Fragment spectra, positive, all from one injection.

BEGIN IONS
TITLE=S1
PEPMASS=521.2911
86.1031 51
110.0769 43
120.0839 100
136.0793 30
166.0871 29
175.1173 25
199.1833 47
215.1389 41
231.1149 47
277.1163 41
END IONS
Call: Small ions: 166.0871 C9H12NO2+. No formula scored well. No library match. Retention 4.0 min.

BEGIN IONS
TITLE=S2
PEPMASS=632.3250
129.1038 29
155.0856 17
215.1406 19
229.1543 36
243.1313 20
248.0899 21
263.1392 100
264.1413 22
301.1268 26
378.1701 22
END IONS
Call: Small ions: 155.0856 C12H11+. No formula scored well. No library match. Retention 4.1 min.

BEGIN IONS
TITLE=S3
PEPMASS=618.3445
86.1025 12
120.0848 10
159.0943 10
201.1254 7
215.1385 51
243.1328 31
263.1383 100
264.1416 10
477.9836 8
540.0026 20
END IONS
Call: C31H48N5O8+; most likely C31H47N5O8 as [M+H]+. No structure assigned. Retention 4.1 min.
Structure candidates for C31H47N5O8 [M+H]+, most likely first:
  CCC(C)C(NC(=O)C(N)CCC(=O)O)C(=O)NC(CC(C)C)C(=O)N1CCCC1C(=O)NC(Cc1ccccc1)C(=O)O (in silico) 9%
  CC(C)CC(NC(=O)C(N)CCC(=O)O)C(=O)NC(CC(C)C)C(=O)N1CCCC1C(=O)NC(Cc1ccccc1)C(=O)O (in silico) 6%
  other 85%
Peaks:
  243.1328 C9H17N5O3+•
  215.1385 C10H19N2O3+

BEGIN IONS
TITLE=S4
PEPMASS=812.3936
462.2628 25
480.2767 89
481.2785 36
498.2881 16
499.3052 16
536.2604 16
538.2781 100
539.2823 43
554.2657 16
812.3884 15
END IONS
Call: No formula scored well. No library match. Retention 4.3 min.

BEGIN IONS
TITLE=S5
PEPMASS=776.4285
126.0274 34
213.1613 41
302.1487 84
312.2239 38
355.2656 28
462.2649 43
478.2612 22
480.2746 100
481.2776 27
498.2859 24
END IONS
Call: Best ion formula, uncertain: C41H58N7O8+. Retention 4.4 min.
Peaks:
  355.2656 C13H35N6O5+
  312.2239 C11H30N5O5+

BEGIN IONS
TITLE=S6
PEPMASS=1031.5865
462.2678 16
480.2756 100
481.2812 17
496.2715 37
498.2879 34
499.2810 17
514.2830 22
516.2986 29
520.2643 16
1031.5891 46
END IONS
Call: Best ion formula, uncertain: C52H91N2O14S2+. Retention 4.5 min.
Peaks:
  1031.5891 precursor
  462.2678 C26H40NO4S+

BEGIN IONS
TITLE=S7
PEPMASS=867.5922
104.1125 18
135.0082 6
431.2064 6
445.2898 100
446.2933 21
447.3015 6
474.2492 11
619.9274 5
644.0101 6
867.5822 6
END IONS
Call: Best ion formula, uncertain: C50H84NaO10+. Retention 6.1 min.
Peaks:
  445.2898 C34H37+
  431.2064 C24H31O7+

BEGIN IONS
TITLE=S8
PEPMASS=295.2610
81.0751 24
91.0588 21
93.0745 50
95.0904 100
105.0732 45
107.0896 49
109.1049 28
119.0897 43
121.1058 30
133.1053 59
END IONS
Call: Best ion formula, uncertain: C19H35O2+. Much of the strong signal is not assigned to this ion. Retention 9.4 min.

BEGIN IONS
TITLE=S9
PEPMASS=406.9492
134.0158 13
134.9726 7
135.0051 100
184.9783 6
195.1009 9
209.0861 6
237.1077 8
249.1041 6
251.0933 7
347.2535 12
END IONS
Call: Best ion formula, uncertain: C16H10Cl2NaO5S+. Retention 11.0 min.
Peaks:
  135.0051 C5H4NaO3+
  134.9726 CH4NaO4S+

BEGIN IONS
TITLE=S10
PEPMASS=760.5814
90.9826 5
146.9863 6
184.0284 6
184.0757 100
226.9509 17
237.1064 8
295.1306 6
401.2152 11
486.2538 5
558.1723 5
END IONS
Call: A weak lead: PC 34:1, C42H82NO8P, [M+H]+. A better scan would help confirm this. Retention 13.1 min.
Peaks:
  295.1306 C12H24O6P+
  184.0757 C12H10NO+

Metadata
Organism: Mus musculus
Instrument: maXis 4G
Preparation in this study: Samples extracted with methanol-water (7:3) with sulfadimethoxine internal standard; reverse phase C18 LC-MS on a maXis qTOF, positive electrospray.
Sample: extract: methanol-water (7:3); material: duodenum; treatment: PLT bile acid gavage
Data set: Bile acids gavage experiment
Tags: bile acids, mice
Repository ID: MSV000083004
